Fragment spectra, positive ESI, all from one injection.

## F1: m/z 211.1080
84.080[0.47] (C5H10N+ (loss of C5H5NO3)), 84.959[0.32], 85.040[0.44] (C3H5N2O+ (loss of C7H10O2)), 86.096[0.94] (C5H12N+ (loss of C5H3NO3)), 88.058[0.13], 96.082[0.21], 98.059[0.24], 111.078[0.16], 113.107[0.52] (C6H13N2+ (loss of C4H2O3)), 114.110[0.17], 120.078[0.34], 123.041[0.20], 129.102[0.43] (C6H13N2O+ (loss of C4H2O2)), 137.107[0.14] (C8H13N2+ (loss of C2H2O3)), 141.103[0.92] (C7H13N2O+ (loss of C3H2O2)), 143.124[0.13], 149.096[0.15], 154.075[0.32] (C7H10N2O2+•), 156.106[0.14], 169.093[0.34], 170.062[0.21], 175.121[0.24], 183.147[0.26], 189.116[0.16], 193.149[0.15], 195.116[0.15], 203.118[0.17], 211.107[1.00] (C10H15N2O3+ (precursor))
ID: Ion C10H15N2O3+, likely [M+H]+ of C10H14N2O3; structure open. Confidence 0.82. It comes off at 1.1 min.

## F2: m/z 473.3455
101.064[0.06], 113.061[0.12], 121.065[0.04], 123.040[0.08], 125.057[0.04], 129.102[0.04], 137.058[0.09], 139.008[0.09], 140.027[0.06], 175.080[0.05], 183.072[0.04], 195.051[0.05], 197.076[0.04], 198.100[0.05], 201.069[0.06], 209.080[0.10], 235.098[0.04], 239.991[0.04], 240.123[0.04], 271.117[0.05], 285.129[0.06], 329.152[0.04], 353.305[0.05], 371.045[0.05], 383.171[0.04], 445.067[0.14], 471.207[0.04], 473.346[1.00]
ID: By mass alone: 113.061 C6H9O2+. No confident formula. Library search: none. It comes off at 5.7 min.

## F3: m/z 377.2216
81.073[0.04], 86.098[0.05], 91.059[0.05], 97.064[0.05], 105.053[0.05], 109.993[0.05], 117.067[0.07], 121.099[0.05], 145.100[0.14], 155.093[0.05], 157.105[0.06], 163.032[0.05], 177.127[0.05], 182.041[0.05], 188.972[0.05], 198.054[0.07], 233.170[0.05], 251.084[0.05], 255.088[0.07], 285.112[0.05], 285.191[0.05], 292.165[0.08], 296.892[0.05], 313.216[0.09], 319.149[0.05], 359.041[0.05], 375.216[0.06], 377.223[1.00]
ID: Ion formula probably C22H30N2NaO2+. Another ion of the same compound would help confirm this. It comes off at 3.9 min.

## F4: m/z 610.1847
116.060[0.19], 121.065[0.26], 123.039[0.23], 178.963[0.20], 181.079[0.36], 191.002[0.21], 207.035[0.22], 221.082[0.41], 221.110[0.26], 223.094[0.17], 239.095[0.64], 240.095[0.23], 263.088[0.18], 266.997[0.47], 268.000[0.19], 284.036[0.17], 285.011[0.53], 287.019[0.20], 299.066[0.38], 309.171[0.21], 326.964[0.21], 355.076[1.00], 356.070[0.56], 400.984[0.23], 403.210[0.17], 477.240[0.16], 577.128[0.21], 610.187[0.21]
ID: By mass alone: 121.065 C8H9O+. No confident formula. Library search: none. It comes off at 6.8 min.

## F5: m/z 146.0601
75.028[0.03], 86.057[0.03], 91.055[0.10] (C7H7+ (loss of C2HNO)), 103.052[0.03], 104.007[0.04], 114.950[0.03], 117.059[0.07], 118.064[0.66] (C8H8N+ (loss of CO)), 119.070[0.08], 120.941[0.03], 123.014[0.05], 127.049[0.03], 131.020[0.06], 140.025[0.10], 141.048[0.03], 146.061[1.00] (C9H8NO+ (precursor))
ID: Ion formula probably C9H8NO+. Possibly formed in the source. Confidence 0.64. It comes off at 2.8 min.

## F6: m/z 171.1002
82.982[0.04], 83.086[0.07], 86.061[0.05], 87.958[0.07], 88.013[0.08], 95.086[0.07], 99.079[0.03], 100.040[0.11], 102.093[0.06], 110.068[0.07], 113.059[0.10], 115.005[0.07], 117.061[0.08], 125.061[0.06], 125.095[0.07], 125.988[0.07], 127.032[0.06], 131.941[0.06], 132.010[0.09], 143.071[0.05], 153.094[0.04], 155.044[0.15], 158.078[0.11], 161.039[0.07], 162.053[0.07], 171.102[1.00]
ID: Mass differences fit CH2O2 to 125.095. By mass alone: 125.061 C7H9O2+, 100.040 C4H6NO2+. No confident formula. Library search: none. It comes off at 3.2 min.

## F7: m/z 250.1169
84.043[0.16] (C2H7NNaO+ (loss of C8H10N2O2)), 84.080[0.68] (C5H10N+ (loss of C5H7N2NaO3)), 86.096[0.40] (C5H12N+ (loss of C5H5N2NaO3)), 91.057[0.08], 110.072[0.27] (C5H8N3+ (loss of C5H9NaO3)), 113.065[0.08], 114.091[0.18] (C6H12NO+ (loss of C4H5N2NaO2)), 115.085[0.08], 122.095[0.09] (C6H13NNa+ (loss of C4H4N2O3)), 129.101[0.46] (C6H13N2O+ (loss of C4H4NNaO2)), 131.133[0.12], 132.102[0.14] (C6H14NO2+ (loss of C4H3N2NaO)), 141.108[0.08], 143.116[0.14], 149.093[0.08] (C5H13N2O3+ (loss of C5H4NNa)), 161.081[0.09], 165.101[0.13] (C7H14N2NaO+ (loss of C3H3NO2)), 166.087[0.10] (C9H12NO2+ (loss of CH5N2NaO)), 169.076[0.11], 171.092[0.08], 175.120[0.18], 195.090[0.08] (C10H13NO3+•), 195.111[0.13] (C8H16N2NaO2+ (loss of C2HNO)), 197.103[0.08], 199.110[0.11], 227.119[0.13], 239.111[0.10], 250.117[1.00] (C10H17N3NaO3+ (precursor))
ID: Ion formula probably C10H17N3NaO3+. Confidence 0.62. It comes off at 1.1 min.

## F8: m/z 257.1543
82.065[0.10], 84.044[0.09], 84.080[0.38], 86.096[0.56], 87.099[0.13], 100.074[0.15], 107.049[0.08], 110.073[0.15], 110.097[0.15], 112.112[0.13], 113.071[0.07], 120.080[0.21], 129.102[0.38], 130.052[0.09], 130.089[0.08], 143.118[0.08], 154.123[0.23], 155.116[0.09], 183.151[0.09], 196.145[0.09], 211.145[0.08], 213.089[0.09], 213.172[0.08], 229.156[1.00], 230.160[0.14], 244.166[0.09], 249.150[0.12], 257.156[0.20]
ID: By mass alone: 112.112 C7H14N+, 110.097 C7H12N+, 86.096 C5H12N+, 84.080 C5H10N+, 82.065 C5H8N+. Commonly read as 86.096 (leucine or isoleucine immonium), 84.080 (lysine or pipecolate immonium), though other structures fit. No confident formula. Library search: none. It comes off at 2.1 min.

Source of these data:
Organism or sample type: Gordonibacter pamelaeae
Acquired on: maXis
Preparation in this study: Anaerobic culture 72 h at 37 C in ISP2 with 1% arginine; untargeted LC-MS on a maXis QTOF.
Time: 72 h
Medium: ISP2 with 1% arginine
Strain: 3C
Method: maXis
Setting: anaerobic, 37 C
Project: UCSF E lenta cultures of 30 isolates
Keywords: culture
